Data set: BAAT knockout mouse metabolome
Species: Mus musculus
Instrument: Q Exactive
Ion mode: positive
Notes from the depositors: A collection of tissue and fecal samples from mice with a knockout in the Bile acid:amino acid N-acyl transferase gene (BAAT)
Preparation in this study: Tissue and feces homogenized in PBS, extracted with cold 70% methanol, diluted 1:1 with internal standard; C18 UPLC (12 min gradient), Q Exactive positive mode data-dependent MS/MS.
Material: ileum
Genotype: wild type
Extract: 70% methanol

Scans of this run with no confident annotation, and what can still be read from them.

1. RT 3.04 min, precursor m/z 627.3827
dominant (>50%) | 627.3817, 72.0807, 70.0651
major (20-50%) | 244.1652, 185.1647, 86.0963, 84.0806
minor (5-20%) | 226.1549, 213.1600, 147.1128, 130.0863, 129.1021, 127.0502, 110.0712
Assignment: Ion C28H51N8O8+, likely [M+H]+ of C28H50N8O8; structure open. (p = 0.80).
Fragment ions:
627.3817 = precursor
244.1652 = C11H22N3O3+
226.1549 = C11H20N3O2+
213.1600 = C11H21N2O2+
185.1647 = C10H21N2O+
147.1128 = C6H15N2O2+
130.0863 = C6H12NO2+
129.1021 = C6H13N2O+
127.0502 = C5H7N2O2+
110.0712 = C5H8N3+
86.0963 = C5H12N+
84.0806 = C5H10N+
72.0807 = C4H10N+
70.0651 = C4H8N+

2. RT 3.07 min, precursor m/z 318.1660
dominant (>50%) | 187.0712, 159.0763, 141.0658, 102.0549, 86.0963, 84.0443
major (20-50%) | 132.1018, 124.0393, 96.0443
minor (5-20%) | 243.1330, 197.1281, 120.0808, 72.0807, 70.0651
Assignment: Tentatively Gly-Glu-Leu, CC(C)CC(NC(=O)C(CCC(=O)O)NC(=O)CN)C(=O)O or a related isomer (C13H23N3O6, [M+H]+). Class: Carboxylic acids and derivatives. (p = 0.51).
Fragment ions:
243.1330 = C11H19N2O4+ (loss of C2H5NO2)
197.1281 = C10H17N2O2+
187.0712 = C7H11N2O4+
159.0763 = C6H11N2O3+
141.0658 = C6H9N2O2+
132.1018 = C6H14NO2+
124.0393 = C6H6NO2+
120.0808 = C8H10N+
102.0549 = C4H8NO2+
96.0443 = C5H6NO+
86.0963 = C5H12N+
84.0443 = C4H6NO+
72.0807 = C4H10N+
70.0651 = C4H8N+
Chance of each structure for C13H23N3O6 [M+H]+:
Gly-Glu-Leu, CC(C)CC(NC(=O)C(CCC(=O)O)NC(=O)CN)C(=O)O (0.33)
Gly-Glu-Ile, CCC(C)C(NC(=O)C(CCC(=O)O)NC(=O)CN)C(=O)O (0.09)
not listed (0.58)

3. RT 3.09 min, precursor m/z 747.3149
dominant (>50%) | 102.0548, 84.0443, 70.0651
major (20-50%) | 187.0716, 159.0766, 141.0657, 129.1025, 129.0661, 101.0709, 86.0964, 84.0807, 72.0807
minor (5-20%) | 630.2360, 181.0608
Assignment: Tentative composition C28H52N8NaO10S2+. This ion alone may not settle the call. (p = 0.53).
Fragment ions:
159.0766 = C6H11N2O3+
141.0657 = C6H9N2O2+
129.1025 = C6H13N2O+
129.0661 = C5H9N2O2+
102.0548 = C4H8NO2+
101.0709 = C4H9N2O+
86.0964 = C5H12N+
84.0807 = C5H10N+
84.0443 = C4H6NO+
72.0807 = C4H10N+
70.0651 = C4H8N+

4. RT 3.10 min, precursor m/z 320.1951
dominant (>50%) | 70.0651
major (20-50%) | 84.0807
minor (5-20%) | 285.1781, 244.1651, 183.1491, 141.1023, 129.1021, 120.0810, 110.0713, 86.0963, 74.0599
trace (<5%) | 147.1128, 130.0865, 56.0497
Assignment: Ion C17H26N3O3+, likely [M+H]+ of C17H25N3O3; structure open. (p = 0.72).
Fragment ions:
244.1651 = C11H22N3O3+ (loss of C6H4)
183.1491 = C10H19N2O+
147.1128 = C6H15N2O2+
141.1023 = C7H13N2O+
130.0865 = C6H12NO2+
129.1021 = C6H13N2O+
120.0810 = C8H10N+
110.0713 = C5H8N3+
86.0963 = C5H12N+
84.0807 = C5H10N+
74.0599 = C3H8NO+
70.0651 = C4H8N+
56.0497 = C3H6N+

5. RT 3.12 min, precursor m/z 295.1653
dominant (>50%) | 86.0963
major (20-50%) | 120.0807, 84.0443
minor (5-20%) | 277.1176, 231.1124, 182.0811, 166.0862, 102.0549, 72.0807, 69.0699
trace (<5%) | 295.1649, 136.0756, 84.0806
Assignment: Tentatively H-Leu-Tyr-OH, CC(C)CC(N)C(=O)NC(Cc1ccc(O)cc1)C(=O)O or a related isomer (C15H22N2O4, [M+H]+). (p = 0.55).
Fragment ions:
295.1649 = precursor
231.1124 = C13H15N2O2+ (loss of C2H8O2)
182.0811 = C9H12NO3+
166.0862 = C9H12NO2+
136.0756 = C8H10NO+
120.0807 = C8H10N+
102.0549 = C4H8NO2+
86.0963 = C5H12N+
84.0806 = C5H10N+
84.0443 = C4H6NO+
72.0807 = C4H10N+
69.0699 = C5H9+
Chance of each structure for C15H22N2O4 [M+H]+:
H-Leu-Tyr-OH, CC(C)CC(N)C(=O)NC(Cc1ccc(O)cc1)C(=O)O (0.55)
Ile-Tyr, CCC(C)C(N)C(=O)NC(Cc1ccc(O)cc1)C(=O)O (0.11)
not listed (0.34)

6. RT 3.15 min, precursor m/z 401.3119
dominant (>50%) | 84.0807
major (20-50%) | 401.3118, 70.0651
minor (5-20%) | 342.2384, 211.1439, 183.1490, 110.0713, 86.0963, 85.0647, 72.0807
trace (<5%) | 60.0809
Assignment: Tentative composition C20H41N4O4+. (p = 0.74).
Fragment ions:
401.3118 = precursor
342.2384 = C17H32N3O4+ (loss of C3H9N)
211.1439 = C11H19N2O2+
183.1490 = C10H19N2O+
110.0713 = C5H8N3+
86.0963 = C5H12N+
85.0647 = C5H9O+
84.0807 = C5H10N+
72.0807 = C4H10N+
70.0651 = C4H8N+
60.0809 = C3H10N+

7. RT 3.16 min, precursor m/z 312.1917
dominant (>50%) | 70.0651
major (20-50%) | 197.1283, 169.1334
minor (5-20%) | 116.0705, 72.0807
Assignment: Tentatively Pro-Val-Pro, CC(C)C(NC(=O)C1CCCN1)C(=O)N1CCCC1C(=O)O or a related isomer (C15H25N3O4, [M+H]+). (p = 0.64).
Fragment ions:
197.1283 = C10H17N2O2+
169.1334 = C9H17N2O+
116.0705 = C5H10NO2+
72.0807 = C4H10N+
70.0651 = C4H8N+
Chance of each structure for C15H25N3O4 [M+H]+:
Pro-Val-Pro, CC(C)C(NC(=O)C1CCCN1)C(=O)N1CCCC1C(=O)O (0.64)
Val-pro-pro, CC(C)C(N)C(=O)N1CCCC1C(=O)N1CCCC1C(=O)O (0.06)
not listed (0.30)

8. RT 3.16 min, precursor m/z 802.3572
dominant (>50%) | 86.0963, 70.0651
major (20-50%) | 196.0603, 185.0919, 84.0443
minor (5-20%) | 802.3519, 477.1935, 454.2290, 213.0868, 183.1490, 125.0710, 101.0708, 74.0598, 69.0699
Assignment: Tentative composition C32H52N9O15+. (p = 0.67).
Fragment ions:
802.3519 = precursor
213.0868 = C9H13N2O4+
196.0603 = C9H10NO4+
185.0919 = C8H13N2O3+
183.1490 = C10H19N2O+
125.0710 = C6H9N2O+
101.0708 = C4H9N2O+
86.0963 = C5H12N+
84.0443 = C4H6NO+
74.0598 = C3H8NO+
70.0651 = C4H8N+
69.0699 = C5H9+
Chance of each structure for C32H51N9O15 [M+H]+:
CCC(C)C(NC(=O)C1CCCN1C(=O)C(N)CC(=O)O)C(=O)NC(CCC(N)=O)C(=O)NC(CC(N)=O)C(=O)NC(C(=O)NC(CC(=O)O)C(=O)O)C(C)O (in silico) (0.12)
not listed (0.88)
